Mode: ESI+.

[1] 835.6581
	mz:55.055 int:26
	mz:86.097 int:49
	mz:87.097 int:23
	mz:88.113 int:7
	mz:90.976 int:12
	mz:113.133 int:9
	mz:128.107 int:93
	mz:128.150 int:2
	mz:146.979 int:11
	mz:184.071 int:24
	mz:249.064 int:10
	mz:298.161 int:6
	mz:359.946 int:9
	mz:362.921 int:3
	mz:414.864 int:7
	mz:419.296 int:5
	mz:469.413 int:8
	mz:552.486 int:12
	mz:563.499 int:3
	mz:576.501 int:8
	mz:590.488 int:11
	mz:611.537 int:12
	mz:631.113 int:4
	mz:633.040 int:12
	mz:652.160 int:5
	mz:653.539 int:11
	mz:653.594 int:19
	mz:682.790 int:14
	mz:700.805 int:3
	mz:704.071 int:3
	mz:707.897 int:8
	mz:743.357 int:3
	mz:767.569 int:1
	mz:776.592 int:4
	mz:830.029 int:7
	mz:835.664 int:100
By mass alone: 128.107 C7H14NO+, 113.133 C8H17+, 88.113 C5H14N+, 86.097 C5H12N+.

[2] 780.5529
	mz:79.053 int:4 C6H7+
	mz:86.097 int:20 C5H12N+
	mz:90.979 int:2
	mz:100.110 int:2
	mz:118.123 int:17 C6H16NO+
	mz:133.102 int:10 C10H13+
	mz:184.073 int:2 C5H15NO4P+
	mz:294.938 int:1
	mz:369.352 int:4 C27H45+
	mz:430.906 int:3
	mz:480.406 int:2 C29H54NO4+
	mz:493.419 int:2
	mz:499.884 int:4
	mz:508.865 int:3
	mz:524.164 int:3
	mz:530.900 int:8
	mz:575.501 int:6 C37H67O4+
	mz:576.748 int:2
	mz:577.516 int:9 C37H69O4+
	mz:578.508 int:17
	mz:597.479 int:8
	mz:598.249 int:4
	mz:644.733 int:9
	mz:644.991 int:3
	mz:664.085 int:5
	mz:666.737 int:5
	mz:689.566 int:2 C43H78O4P+ (loss of CHNO4)
	mz:695.441 int:7
	mz:712.229 int:7
	mz:713.020 int:5
	mz:721.481 int:23 C41H70O8P+ (loss of C3H9N)
	mz:722.473 int:16 C40H69NO8P+ (loss of C4H10)
	mz:730.280 int:12
	mz:744.647 int:8
	mz:745.168 int:4
	mz:780.548 int:100 C44H79NO8P+ precursor
Best ion formula, uncertain: C44H79NO8P+. Confidence 0.54.

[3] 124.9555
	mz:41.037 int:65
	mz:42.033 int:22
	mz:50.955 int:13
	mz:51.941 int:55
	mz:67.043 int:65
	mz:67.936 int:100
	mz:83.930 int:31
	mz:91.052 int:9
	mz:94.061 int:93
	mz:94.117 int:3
Neutral losses: C2H2O3 to 50.955.

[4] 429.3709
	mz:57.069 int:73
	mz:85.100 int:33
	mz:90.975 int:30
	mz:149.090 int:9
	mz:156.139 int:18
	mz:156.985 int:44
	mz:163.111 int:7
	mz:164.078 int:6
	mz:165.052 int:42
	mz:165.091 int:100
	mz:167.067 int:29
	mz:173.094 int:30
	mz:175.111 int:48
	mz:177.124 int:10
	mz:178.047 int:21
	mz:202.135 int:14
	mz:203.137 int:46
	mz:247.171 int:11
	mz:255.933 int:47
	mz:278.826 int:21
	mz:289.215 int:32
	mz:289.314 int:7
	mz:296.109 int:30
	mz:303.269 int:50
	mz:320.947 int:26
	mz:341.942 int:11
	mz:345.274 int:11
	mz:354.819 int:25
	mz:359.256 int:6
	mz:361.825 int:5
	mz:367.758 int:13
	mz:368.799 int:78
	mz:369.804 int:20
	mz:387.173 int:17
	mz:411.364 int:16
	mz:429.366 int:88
By mass alone: 165.091 C10H13O2+, 156.139 C9H18NO+, 57.069 C4H9+.

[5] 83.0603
	mz:41.039 int:82 C3H5+ (loss of CH2N2)
	mz:43.055 int:20 C3H7+ (loss of CN2)
	mz:53.940 int:36
	mz:54.947 int:3
	mz:55.054 int:98
	mz:56.050 int:34 C3H6N+ (loss of HCN)
	mz:83.060 int:100 C4H7N2+ precursor
Ion C4H7N2+, likely [M+H]+ of C4H6N2; structure open. Confidence 0.94.

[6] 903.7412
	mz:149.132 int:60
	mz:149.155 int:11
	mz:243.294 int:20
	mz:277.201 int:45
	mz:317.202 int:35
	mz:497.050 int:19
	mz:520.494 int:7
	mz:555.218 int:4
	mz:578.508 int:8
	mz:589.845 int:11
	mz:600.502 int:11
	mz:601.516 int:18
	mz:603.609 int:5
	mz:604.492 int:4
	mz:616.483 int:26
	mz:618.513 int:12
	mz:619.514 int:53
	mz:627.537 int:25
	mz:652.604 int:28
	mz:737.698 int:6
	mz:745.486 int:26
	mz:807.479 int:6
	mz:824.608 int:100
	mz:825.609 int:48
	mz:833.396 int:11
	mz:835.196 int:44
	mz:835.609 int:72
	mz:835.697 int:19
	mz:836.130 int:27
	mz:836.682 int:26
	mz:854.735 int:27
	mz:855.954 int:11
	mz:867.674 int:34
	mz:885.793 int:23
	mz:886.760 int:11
Best ion formula, uncertain: C59H99O6+.

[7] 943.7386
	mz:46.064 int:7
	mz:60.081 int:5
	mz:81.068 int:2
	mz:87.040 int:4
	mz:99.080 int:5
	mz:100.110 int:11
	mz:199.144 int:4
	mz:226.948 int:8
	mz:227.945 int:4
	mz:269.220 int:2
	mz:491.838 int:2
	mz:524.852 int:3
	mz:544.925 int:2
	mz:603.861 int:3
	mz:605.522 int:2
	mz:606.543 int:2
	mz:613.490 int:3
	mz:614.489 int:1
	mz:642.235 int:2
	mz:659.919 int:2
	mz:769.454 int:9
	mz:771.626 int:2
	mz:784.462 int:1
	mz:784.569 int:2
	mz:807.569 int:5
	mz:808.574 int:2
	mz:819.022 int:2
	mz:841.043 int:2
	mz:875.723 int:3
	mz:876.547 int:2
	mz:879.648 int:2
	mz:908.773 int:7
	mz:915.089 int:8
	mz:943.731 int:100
By mass alone: 60.081 C3H10N+, 46.064 C2H8N+.

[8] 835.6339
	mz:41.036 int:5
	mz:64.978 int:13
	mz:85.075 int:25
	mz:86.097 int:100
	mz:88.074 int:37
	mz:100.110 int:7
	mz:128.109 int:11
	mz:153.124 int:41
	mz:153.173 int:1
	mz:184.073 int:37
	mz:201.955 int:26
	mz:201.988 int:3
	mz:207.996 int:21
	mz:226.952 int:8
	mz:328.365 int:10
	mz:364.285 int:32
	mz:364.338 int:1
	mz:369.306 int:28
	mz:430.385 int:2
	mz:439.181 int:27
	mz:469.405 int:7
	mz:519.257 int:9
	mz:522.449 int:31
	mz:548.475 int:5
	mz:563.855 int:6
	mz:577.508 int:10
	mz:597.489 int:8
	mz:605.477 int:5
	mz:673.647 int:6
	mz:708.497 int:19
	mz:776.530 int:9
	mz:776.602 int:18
By mass alone: 86.097 C5H12N+, 85.075 C4H9N2+.

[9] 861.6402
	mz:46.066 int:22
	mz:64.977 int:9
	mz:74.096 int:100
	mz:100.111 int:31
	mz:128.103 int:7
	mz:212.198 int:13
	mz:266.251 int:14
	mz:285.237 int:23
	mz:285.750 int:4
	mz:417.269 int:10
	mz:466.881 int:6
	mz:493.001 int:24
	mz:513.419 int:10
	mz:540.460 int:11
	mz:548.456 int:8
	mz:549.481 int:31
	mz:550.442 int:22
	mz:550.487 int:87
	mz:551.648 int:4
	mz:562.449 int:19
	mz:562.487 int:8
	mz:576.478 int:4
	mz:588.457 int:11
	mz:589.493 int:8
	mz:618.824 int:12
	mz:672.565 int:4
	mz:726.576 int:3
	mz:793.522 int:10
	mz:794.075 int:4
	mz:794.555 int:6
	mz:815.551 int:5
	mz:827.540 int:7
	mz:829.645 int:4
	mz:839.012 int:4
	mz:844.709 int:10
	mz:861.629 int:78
By mass alone: 100.111 C6H14N+, 74.096 C4H12N+.

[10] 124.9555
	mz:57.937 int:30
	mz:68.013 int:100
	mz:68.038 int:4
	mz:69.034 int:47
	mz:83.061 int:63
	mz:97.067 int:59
Unassigned.

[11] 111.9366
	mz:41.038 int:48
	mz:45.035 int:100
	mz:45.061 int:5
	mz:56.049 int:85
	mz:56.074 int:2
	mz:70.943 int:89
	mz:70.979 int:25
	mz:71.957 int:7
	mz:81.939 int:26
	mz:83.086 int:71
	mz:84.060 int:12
Reads as inorganic or metal-containing ion. A better scan would help confirm this. Confidence 0.59.

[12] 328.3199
	mz:64.974 int:3
	mz:72.081 int:100 C4H10N+
	mz:90.091 int:25 C4H12NO+
	mz:90.976 int:3
	mz:98.984 int:10
	mz:100.113 int:1
	mz:109.100 int:4 C8H13+
	mz:120.086 int:5
	mz:164.872 int:3
	mz:167.859 int:9
	mz:199.148 int:8
	mz:211.909 int:6
	mz:224.831 int:2
	mz:255.865 int:1
	mz:269.126 int:4
	mz:270.814 int:1
	mz:283.263 int:32 C18H35O2+ (loss of C2H7N)
	mz:284.265 int:5
	mz:295.128 int:1
	mz:328.317 int:20 C20H42NO2+ precursor
Best ion formula, uncertain: C20H42NO2+. The call may need more than this one scan. Confidence 0.75.
Ranked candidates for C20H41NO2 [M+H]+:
- 1-(dimethylamino)ethyl hexadecanoate, CCCCCCCCCCCCCCCC(=O)OC(C)N(C)C, p=12%
- 2-(dimethylamino)ethyl hexadecanoate, CCCCCCCCCCCCCCCC(=O)OCCN(C)C, p=9%
- something else, p=79%

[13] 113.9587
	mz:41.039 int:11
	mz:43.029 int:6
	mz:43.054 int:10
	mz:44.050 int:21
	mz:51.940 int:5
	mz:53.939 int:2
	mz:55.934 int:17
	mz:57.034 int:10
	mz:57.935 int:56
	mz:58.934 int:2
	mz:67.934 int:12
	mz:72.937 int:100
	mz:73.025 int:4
Reads as inorganic or metal-containing ion. Confidence 0.80.

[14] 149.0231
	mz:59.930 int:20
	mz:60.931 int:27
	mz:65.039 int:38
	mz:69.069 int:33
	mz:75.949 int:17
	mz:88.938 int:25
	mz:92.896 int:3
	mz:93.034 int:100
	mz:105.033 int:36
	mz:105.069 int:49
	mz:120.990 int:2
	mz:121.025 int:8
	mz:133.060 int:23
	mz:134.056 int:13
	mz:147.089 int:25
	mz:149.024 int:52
Ion formula C8H5O3+; adduct and structure open.

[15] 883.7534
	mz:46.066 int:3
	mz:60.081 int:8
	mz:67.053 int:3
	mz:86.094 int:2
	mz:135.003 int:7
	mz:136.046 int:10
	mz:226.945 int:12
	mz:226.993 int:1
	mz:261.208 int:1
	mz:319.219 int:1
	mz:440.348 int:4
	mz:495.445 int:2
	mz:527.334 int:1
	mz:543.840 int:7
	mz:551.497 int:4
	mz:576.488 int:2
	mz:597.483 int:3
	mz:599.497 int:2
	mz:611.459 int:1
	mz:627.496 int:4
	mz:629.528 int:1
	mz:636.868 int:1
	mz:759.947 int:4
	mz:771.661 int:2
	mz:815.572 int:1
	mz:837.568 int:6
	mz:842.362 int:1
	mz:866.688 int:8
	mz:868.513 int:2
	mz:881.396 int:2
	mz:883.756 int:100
By mass alone: 60.081 C3H10N+, 46.066 C2H8N+.

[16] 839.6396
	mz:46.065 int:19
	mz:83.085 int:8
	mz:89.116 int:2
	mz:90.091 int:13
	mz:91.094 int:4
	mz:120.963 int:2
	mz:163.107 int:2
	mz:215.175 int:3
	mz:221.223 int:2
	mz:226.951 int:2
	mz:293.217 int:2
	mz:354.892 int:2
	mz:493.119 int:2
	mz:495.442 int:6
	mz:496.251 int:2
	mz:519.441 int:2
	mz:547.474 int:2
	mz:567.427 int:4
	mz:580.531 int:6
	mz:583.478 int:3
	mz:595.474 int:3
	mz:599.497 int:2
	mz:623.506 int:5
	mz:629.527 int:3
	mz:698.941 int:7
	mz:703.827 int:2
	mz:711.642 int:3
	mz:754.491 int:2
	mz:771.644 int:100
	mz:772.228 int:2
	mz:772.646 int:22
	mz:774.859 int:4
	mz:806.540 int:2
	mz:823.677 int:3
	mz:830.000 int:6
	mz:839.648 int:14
By mass alone: 90.091 C4H12NO+, 83.085 C6H11+, 46.065 C2H8N+.

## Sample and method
Sample origin: Homo sapiens
MS platform: 6545 Q-TOF LC/MS
Data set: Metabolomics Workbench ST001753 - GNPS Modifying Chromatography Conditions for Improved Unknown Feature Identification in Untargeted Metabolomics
